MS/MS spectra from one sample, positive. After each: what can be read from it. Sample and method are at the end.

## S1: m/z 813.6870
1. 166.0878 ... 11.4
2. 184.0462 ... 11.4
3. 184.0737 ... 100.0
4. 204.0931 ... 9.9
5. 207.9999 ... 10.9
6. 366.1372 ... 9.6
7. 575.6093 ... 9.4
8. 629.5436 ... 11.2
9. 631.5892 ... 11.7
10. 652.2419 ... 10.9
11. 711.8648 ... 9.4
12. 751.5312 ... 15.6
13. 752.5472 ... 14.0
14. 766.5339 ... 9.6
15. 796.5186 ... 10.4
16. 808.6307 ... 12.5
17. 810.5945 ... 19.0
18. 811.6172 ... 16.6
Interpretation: Ion formula probably C47H94N2O6P+. This scan alone may not settle the call. Eluted at 8.2 min.

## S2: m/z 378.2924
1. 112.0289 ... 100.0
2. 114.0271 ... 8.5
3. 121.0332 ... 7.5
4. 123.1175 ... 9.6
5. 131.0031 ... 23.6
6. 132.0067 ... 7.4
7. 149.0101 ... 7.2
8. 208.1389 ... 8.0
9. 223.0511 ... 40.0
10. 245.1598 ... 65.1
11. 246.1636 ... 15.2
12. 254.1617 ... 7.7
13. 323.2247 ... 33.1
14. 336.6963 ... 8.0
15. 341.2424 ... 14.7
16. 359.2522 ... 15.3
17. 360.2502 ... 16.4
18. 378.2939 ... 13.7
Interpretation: No confident match or formula. Eluted at 8.3 min.

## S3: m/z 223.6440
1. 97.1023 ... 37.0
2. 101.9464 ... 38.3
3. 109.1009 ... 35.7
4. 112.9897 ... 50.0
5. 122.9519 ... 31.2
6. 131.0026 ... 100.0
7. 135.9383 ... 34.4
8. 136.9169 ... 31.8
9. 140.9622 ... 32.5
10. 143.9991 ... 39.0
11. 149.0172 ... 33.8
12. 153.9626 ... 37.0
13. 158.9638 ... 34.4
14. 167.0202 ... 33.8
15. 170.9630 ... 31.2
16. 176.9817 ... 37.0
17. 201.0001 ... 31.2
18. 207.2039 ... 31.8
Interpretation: Unassigned. Eluted at 7.7 min.

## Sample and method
Organism or sample type: Homo sapiens
Acquired on: maXis
Preparation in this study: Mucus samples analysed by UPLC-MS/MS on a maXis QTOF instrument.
Material: sinus mucus
Title: CF sinusitis samples
